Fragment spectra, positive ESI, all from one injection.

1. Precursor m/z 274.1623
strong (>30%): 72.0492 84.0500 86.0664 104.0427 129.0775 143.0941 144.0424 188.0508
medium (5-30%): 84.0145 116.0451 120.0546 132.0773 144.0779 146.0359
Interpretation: No confident formula. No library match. Retention time: 47 s.

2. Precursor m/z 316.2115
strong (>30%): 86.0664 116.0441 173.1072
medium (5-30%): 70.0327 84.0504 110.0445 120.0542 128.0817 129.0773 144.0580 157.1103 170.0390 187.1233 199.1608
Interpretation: Fragments with one fitting formula: 173.1072 C11H13N2+, 128.0817 C5H10N3O+. No confident formula. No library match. Retention time: 99 s.

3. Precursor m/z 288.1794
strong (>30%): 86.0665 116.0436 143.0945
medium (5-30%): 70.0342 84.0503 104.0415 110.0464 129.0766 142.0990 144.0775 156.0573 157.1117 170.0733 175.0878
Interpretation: No confident formula. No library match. Retention time: 106 s.

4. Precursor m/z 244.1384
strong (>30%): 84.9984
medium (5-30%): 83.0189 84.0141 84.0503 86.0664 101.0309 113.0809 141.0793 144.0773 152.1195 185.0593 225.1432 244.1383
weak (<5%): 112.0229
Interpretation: Ranked ion formulas (unconfirmed): C12H22NO2S+, score 0.10. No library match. Retention time: 41 s.

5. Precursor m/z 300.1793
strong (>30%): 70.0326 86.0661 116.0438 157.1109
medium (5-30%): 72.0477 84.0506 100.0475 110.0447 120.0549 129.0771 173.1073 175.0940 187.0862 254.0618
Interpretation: Fragments with one fitting formula: 173.1073 C11H13N2+, 120.0549 C6H6N3+. No confident formula. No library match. Retention time: 106 s.

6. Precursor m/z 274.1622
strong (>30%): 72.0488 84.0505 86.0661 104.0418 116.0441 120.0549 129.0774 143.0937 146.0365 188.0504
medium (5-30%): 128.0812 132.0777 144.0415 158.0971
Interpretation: Fragments with one fitting formula: 158.0971 C11H12N+, 128.0812 C5H10N3O+, 120.0549 C6H6N3+. No confident formula. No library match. Retention time: 45 s.

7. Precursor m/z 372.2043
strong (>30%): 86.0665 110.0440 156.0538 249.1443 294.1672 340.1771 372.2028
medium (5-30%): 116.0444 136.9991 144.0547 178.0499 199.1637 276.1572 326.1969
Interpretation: Mass differences fit CH4O to 340.1771, CH2O2 to 326.1969. No confident formula. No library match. Retention time: 72 s.

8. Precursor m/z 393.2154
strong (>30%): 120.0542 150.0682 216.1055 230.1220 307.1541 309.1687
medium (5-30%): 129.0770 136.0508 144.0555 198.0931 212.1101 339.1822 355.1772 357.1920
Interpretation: Mass differences fit 2 H2O to 357.1920, 3 H2O to 339.1822. Fragments with one fitting formula: 144.0555 C8H6N3+. No confident formula. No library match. Retention time: 80 s.

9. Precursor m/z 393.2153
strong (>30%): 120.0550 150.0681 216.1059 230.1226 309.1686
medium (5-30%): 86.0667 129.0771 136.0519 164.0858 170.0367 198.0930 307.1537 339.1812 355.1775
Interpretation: Mass differences fit 3 H2O to 339.1812. Fragments with one fitting formula: 120.0550 C6H6N3+. No confident formula. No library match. Retention time: 83 s.

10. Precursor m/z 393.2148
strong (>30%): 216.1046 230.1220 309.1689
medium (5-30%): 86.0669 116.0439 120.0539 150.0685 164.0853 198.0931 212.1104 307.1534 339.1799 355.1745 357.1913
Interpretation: Mass differences fit 2 H2O to 357.1913. No confident formula. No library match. Retention time: 67 s.

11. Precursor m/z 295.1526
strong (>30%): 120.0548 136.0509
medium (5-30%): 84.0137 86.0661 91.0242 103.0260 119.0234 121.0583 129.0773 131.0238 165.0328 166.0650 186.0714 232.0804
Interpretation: Fragments with one fitting formula: 120.0548 C6H6N3+. Ranked ion formulas (unconfirmed): C12H19N6O3+, score 0.08. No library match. Retention time: 82 s.

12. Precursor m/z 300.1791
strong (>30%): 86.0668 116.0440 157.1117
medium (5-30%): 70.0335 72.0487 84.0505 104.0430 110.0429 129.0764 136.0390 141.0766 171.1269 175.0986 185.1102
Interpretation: Fragments with one fitting formula: 141.0766 C5H9N4O+. No confident formula. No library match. Retention time: 103 s.

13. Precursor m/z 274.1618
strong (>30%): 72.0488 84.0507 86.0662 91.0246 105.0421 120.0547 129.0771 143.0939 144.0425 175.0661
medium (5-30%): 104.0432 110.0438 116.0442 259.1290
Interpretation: No confident formula. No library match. Retention time: 44 s.

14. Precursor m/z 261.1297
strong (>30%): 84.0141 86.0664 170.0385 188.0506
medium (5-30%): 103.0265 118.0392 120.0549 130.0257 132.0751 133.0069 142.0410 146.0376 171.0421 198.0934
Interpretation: Fragments with one fitting formula: 120.0549 C6H6N3+. No confident formula. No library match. Retention time: 63 s.

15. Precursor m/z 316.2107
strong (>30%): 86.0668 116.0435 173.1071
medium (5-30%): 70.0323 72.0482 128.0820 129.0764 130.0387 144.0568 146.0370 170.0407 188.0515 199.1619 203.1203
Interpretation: No confident formula. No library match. Retention time: 96 s.

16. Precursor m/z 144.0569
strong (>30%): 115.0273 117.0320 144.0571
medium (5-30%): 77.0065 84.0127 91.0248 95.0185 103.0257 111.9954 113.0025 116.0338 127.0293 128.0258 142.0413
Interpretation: Mass differences fit NH3 to 127.0293. No confident formula. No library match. Retention time: 68 s.

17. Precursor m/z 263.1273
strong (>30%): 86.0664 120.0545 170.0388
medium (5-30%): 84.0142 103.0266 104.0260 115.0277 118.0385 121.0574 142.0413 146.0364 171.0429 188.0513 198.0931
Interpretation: Best ion formula, uncertain: C15H19O4+. This spectrum alone may not be enough to confirm it. Much of the strong signal is not assigned to this ion. Retention time: 65 s.

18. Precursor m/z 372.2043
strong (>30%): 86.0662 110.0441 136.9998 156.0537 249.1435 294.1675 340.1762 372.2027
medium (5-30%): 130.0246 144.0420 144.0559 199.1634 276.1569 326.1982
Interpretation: Mass differences fit CH4O to 340.1762, CH2O2 to 326.1982. No confident formula. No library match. Retention time: 75 s.

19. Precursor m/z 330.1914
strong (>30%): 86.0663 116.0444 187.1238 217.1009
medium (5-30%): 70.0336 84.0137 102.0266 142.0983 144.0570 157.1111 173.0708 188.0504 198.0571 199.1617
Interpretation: No confident formula. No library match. Retention time: 75 s.

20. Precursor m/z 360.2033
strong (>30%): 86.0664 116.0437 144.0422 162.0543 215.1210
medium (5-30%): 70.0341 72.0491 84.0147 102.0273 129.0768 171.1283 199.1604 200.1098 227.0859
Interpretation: No confident formula. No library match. Retention time: 82 s.

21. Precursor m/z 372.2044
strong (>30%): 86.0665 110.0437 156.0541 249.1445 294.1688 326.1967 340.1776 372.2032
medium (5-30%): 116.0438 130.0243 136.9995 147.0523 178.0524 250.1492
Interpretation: Mass differences fit CH4O to 340.1776, CH2O2 to 326.1967. No confident formula. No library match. Retention time: 70 s.

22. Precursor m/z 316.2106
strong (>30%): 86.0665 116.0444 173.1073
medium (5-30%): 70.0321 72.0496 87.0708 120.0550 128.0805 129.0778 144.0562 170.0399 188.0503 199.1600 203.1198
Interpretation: Fragments with one fitting formula: 120.0550 C6H6N3+. No confident formula. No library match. Retention time: 94 s.

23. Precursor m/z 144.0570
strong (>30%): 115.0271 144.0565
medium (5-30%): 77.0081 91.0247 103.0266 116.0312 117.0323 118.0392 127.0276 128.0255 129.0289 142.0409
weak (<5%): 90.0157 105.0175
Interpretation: No confident formula. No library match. Retention time: 75 s.

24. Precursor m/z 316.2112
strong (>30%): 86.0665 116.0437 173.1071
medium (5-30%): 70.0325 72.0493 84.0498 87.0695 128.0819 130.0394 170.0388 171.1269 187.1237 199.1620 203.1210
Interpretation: Fragments with one fitting formula: 173.1071 C11H13N2+, 130.0394 C7H4N3+. No confident formula. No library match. Retention time: 98 s.

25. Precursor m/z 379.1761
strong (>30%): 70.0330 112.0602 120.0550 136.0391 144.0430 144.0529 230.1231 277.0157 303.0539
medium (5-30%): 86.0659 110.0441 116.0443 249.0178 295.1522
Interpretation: Fragments with one fitting formula: 120.0550 C6H6N3+. No confident formula. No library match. Retention time: 91 s.

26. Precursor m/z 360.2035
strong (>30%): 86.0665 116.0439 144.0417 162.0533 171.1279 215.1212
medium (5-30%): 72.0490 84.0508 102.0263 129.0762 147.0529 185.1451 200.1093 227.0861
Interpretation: No confident formula. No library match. Retention time: 84 s.

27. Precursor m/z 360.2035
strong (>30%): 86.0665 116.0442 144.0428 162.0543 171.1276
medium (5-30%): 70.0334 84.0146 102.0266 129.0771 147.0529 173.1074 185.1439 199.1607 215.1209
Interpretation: Fragments with one fitting formula: 173.1074 C11H13N2+. No confident formula. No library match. Retention time: 86 s.

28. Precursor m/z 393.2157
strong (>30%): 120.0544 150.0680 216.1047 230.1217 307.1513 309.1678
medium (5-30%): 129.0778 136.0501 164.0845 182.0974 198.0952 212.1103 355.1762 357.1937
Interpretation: Mass differences fit 2 H2O to 357.1937. No confident formula. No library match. Retention time: 82 s.

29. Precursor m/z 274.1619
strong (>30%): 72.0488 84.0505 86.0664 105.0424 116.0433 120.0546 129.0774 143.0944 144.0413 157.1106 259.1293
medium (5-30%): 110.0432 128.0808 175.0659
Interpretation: No confident formula. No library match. Retention time: 42 s.

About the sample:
Organism or sample type: Suillus umbonatus
Mass spectrometer: impact HD
Setting: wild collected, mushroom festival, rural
Extract: methanol
Material: mushroom fruiting body tissue
Project: Mount Pisgah Mushrooms 2019 Samples
Tags: Mushrooms, Mount Pisgah
